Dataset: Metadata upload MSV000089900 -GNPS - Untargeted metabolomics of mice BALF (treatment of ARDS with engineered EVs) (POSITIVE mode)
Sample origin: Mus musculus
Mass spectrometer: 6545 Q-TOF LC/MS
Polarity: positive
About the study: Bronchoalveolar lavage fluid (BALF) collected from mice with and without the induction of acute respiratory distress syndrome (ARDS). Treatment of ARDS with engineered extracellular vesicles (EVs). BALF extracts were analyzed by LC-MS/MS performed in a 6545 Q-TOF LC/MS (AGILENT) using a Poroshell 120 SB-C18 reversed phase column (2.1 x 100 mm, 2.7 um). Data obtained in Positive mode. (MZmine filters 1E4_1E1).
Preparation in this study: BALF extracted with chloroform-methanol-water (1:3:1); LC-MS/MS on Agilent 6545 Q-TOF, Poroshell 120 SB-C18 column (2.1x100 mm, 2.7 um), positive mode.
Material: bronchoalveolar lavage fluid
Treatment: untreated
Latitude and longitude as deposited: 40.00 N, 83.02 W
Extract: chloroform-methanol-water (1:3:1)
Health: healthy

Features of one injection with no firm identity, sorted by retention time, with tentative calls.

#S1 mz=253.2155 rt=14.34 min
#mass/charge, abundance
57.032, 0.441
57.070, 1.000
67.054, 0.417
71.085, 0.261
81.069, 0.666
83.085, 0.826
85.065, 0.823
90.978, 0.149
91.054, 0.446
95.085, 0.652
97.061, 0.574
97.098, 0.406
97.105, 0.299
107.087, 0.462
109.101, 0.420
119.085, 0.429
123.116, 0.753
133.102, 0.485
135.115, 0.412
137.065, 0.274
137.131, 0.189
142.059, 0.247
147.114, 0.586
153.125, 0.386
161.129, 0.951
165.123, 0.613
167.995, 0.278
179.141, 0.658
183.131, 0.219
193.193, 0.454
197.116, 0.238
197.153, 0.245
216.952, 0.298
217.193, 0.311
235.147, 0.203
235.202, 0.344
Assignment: The ion is C16H29O2+.

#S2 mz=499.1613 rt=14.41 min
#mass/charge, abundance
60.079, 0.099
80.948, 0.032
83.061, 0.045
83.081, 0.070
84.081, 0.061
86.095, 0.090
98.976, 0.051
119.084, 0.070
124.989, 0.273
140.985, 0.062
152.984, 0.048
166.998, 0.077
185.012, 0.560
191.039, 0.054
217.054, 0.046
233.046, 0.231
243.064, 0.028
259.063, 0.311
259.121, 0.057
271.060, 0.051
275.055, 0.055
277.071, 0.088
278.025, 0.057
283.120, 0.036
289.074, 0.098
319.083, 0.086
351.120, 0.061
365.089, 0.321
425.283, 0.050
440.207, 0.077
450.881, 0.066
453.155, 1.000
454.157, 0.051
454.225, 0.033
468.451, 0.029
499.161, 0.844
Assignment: Precursor loses CH2O2 to 453.155. Formula candidates: C23H31O10S+ (score 0.23, explains 78%). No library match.

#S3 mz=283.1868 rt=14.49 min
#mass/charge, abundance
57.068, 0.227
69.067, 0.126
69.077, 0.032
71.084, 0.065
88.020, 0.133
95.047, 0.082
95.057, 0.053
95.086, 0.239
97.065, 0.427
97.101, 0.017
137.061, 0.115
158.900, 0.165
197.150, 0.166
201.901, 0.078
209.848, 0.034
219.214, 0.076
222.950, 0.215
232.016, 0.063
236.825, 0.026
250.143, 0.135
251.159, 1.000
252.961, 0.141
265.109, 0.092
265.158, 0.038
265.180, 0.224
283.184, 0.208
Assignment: Best ion formula, uncertain: C14H28NaO4+. Estimated probability 0.61.
Assigned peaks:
283.184 precursor
251.159 C13H24NaO3+
197.150 C10H22NaO2+
97.065 C6H9O+
95.086 C7H11+
95.047 C4H8NaO+

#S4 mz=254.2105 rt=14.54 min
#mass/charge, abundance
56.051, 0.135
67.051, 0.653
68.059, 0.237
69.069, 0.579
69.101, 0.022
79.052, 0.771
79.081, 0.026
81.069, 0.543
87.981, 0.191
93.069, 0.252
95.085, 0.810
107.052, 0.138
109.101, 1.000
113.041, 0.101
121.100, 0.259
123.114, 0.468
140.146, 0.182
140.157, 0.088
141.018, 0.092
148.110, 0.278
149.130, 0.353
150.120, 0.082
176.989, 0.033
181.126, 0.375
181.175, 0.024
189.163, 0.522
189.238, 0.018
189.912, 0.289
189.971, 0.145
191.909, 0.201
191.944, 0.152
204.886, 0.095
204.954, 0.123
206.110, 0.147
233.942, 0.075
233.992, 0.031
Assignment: The ion is C15H28NO2+. Some main peaks are unassigned, so the spectrum may be mixed.

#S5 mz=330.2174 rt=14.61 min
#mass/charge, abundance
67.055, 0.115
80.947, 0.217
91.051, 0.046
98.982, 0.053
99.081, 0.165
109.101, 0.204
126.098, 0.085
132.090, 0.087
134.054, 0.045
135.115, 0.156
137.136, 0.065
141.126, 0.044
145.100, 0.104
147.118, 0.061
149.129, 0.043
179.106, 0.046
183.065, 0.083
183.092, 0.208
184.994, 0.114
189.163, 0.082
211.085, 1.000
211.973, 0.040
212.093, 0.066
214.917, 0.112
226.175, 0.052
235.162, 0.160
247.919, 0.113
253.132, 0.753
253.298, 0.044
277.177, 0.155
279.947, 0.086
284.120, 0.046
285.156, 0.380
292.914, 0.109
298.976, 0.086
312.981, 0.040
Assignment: No confident formula. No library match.

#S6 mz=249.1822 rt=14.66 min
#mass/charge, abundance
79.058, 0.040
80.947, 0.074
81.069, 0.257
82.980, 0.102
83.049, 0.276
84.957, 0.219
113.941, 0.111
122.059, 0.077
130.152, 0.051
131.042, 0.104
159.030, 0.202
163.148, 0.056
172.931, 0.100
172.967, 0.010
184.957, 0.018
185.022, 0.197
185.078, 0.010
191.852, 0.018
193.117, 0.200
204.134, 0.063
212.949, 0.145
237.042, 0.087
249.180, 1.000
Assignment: Best ion formula, uncertain: C14H26NaO2+. Another ion of the same compound would help confirm this.

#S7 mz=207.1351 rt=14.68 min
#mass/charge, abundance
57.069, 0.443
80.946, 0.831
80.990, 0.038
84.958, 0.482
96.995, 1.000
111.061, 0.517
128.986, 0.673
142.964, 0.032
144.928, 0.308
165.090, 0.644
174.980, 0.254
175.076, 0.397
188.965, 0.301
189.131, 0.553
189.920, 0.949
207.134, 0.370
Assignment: Best ion formula, uncertain: C11H20NaO2+. Another ion of the same compound would help confirm this. Some main peaks are unassigned, so the spectrum may be mixed.

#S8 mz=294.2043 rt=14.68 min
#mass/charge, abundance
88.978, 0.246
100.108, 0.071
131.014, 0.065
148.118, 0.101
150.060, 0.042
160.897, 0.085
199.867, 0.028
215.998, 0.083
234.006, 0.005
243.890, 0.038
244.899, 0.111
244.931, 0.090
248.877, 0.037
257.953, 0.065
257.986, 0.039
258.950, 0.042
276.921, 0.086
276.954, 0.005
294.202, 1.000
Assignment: Best ion formula, uncertain: C15H29NNaO3+. Another ion of the same compound would help confirm this.

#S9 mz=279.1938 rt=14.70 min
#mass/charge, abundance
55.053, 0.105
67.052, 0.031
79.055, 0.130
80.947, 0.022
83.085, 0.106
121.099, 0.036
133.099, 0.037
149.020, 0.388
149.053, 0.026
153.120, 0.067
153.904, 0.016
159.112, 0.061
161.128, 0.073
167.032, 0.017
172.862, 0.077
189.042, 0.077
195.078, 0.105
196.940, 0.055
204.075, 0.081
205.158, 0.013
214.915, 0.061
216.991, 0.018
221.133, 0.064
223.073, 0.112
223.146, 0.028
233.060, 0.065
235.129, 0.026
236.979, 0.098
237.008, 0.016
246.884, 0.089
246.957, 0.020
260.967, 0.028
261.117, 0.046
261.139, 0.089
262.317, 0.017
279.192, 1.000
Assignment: No confident formula. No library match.

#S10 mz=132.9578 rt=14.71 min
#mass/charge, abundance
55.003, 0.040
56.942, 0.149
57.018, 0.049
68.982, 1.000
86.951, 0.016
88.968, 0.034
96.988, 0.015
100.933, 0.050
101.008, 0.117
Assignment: Reads as inorganic or metal-containing ion. Estimated probability 0.80.

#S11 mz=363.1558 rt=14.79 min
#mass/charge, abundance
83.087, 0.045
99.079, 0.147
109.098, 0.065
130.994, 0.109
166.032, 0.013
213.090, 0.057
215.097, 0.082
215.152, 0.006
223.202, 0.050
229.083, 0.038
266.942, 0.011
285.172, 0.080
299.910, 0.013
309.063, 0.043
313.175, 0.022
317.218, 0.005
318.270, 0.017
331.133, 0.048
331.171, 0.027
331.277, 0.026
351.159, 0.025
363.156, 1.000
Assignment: The ion is C21H24NaO4+. Another ion of the same compound would help confirm this.

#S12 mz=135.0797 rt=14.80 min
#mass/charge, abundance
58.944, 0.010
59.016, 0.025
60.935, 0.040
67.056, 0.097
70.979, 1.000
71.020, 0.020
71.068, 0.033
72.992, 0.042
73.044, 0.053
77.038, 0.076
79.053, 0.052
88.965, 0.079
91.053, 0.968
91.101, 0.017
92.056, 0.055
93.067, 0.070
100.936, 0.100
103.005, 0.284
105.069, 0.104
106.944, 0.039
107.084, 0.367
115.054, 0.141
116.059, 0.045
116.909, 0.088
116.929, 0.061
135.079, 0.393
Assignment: Best ion formula, uncertain: C9H11O+. This spectrum alone may not be enough to confirm it.

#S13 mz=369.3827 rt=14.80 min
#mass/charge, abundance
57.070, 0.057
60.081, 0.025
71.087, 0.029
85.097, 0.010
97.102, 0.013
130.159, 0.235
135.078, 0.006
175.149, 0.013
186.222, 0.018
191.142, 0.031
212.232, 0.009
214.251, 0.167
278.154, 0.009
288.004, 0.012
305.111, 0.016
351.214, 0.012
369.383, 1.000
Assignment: Best ion formula, uncertain: C23H49N2O+. This scan alone may not settle the call. Estimated probability 0.81.
Assigned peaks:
369.383 precursor
186.222 C12H28N+
130.159 C8H20N+
97.102 C7H13+
60.081 C3H10N+
57.070 C4H9+

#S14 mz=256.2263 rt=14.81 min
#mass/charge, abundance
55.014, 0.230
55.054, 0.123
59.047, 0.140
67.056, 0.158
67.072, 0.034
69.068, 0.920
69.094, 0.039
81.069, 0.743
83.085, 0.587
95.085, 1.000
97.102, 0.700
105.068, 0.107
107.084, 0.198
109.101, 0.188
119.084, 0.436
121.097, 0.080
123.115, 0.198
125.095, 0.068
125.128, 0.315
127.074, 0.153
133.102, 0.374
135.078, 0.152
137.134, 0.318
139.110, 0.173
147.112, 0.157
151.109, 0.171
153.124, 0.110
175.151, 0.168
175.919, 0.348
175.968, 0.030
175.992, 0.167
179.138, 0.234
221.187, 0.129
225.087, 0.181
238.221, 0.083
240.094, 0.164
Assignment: The ion is C15H30NO2+. This scan alone may not settle the call. Some main peaks are unassigned, so the spectrum may be mixed.

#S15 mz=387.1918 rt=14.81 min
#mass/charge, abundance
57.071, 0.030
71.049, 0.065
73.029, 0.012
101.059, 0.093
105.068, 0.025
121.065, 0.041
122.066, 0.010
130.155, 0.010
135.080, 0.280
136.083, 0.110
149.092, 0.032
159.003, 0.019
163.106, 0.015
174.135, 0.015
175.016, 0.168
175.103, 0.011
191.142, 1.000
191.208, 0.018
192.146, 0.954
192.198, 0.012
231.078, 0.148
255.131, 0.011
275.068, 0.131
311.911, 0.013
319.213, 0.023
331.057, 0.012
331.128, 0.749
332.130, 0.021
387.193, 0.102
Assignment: Precursor loses C4H8 to 331.128. No confident formula. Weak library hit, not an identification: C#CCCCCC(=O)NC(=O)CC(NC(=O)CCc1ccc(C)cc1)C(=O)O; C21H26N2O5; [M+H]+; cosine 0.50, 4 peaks.

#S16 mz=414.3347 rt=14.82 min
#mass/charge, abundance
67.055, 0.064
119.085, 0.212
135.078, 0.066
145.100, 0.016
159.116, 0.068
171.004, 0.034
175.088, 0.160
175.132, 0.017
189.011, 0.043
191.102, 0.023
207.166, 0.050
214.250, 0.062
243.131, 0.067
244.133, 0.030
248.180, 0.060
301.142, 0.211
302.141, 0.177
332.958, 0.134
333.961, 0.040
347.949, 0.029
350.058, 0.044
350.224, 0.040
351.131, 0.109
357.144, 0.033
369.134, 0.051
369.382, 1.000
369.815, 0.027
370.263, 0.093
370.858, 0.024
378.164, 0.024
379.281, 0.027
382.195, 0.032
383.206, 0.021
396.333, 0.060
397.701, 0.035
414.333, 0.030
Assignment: Best ion formula, uncertain: C27H44NO2+. Some main peaks are unassigned, so the spectrum may be mixed.
